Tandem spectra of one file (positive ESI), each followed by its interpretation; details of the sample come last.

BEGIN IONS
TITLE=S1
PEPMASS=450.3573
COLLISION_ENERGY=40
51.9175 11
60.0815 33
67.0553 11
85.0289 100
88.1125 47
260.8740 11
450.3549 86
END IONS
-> Tentative formulas, best first: C27H48NO4+ (score 0.84, explains 80%). If C27H48NO4+: main product ions: 88.1125 C5H14N+, 85.0289 C4H5O2+, 67.0553 C5H7+, 60.0815 C3H10N+. RT = 1.4 min

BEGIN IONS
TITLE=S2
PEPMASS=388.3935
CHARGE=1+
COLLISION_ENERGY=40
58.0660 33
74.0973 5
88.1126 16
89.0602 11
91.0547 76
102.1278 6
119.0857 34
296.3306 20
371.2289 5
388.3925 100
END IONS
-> [M]+ of C27H50N; probably N-Benzyldimethylstearyl ammonium, CCCCCCCCCCCCCCCCCC[N+](C)(C)Cc1ccccc1 or a near isomer. Estimated probability 0.80. The spectrum may be mixed. RT = 1.7 min.
Ranked candidates for C27H50N [M]+: N-Benzyldimethylstearyl ammonium, CCCCCCCCCCCCCCCCCC[N+](C)(C)Cc1ccccc1, p=80% | hexadecyl-dimethyl-(1-phenylpropan-2-yl)azanium, CCCCCCCCCCCCCCCC[N+](C)(C)C(C)Cc1ccccc1, p=12% | none of these, p=8%
Annotated peaks: 58.0660: C3H8N+ | 74.0973: C4H12N+ | 88.1126: C5H14N+ | 91.0547: C7H7+ | 102.1278: C6H16N+ | 119.0857: C9H11+ | 296.3306: C20H42N+ | 388.3925: precursor

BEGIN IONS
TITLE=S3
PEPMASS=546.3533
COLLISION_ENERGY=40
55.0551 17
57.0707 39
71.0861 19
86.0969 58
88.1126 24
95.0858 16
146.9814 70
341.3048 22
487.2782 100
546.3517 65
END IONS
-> Ion C26H54NNaO7P+, likely [M+Na]+ of C26H54NO7P; structure open. Estimated probability 0.95. RT = 1.7 min.
Annotated peaks: 55.0551: C4H7+ | 57.0707: C4H9+ | 71.0861: C5H11+ | 86.0969: C5H12N+ | 88.1126: C5H14N+ | 95.0858: C7H11+ | 146.9814: C2H5NaO4P+ | 341.3048: C21H41O3+ | 487.2782: C23H45NaO7P+ | 546.3517: precursor

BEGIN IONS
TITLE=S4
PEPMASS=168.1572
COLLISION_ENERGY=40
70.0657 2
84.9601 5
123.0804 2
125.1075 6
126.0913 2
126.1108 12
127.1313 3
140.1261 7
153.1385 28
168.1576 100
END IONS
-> The ion is C10H19N2+. What was isolated is the M+1 isotope of that ion. Estimated probability 0.97. RT = 1.3 min

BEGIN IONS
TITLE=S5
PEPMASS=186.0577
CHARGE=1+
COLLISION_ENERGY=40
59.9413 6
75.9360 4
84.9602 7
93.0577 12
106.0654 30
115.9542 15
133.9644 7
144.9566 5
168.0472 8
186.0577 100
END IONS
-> Ion formula probably C8H12NO2S+. The call may need more than this one scan. Estimated probability 0.59. RT = 1.5 min.
Annotated peaks: 93.0577: C6H7N+• | 106.0654: C7H8N+ | 168.0472: C8H10NOS+ | 186.0577: precursor

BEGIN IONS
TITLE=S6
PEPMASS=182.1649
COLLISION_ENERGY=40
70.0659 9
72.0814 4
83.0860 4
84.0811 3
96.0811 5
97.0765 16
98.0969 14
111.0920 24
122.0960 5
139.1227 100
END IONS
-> Ion C10H20N3+, likely [M+H]+ of C10H19N3; structure open. Estimated probability 0.81. RT = 1.4 min.
Annotated peaks: 70.0659: C4H8N+ | 72.0814: C4H10N+ | 96.0811: C6H10N+ | 97.0765: C5H9N2+ | 98.0969: C6H12N+ | 111.0920: C6H11N2+ | 122.0960: C8H12N+ | 139.1227: C8H15N2+

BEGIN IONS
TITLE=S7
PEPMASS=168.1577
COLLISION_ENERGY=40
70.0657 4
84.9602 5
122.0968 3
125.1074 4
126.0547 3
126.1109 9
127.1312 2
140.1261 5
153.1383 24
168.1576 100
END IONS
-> The ion is C10H19N2+. What was isolated is the M+1 isotope of that ion. Estimated probability 0.96. RT = 1.6 min

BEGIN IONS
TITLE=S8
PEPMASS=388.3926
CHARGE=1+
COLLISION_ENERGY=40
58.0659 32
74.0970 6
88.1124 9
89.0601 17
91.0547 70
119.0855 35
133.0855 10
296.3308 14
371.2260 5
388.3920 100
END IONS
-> Small ions: 119.0855 C9H11+, 91.0547 C7H7+, 89.0601 C4H9O2+, 88.1124 C5H14N+, 74.0970 C4H12N+, 58.0659 C3H8N+. Often a marker: 91.0547 (benzyl or tropylium), 89.0601 (polyethylene glycol unit); isomers are possible. The spectrum may be mixed. RT = 1.5 min

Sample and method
Sample origin: Mus musculus
Acquired on: Thermo Q Exactive Plus Orbitrap
Sample metadata: genotype: Fgf21 floxed control (wild type); time: 2 weeks post-surgery; method: positive ion mode, reversed phase C18; material: heart; treatment: transverse aortic constriction; chromatography: Reversed phase; ACQUITY UPLC CSH C18 (100 x 2.1mm,1.7um)
Data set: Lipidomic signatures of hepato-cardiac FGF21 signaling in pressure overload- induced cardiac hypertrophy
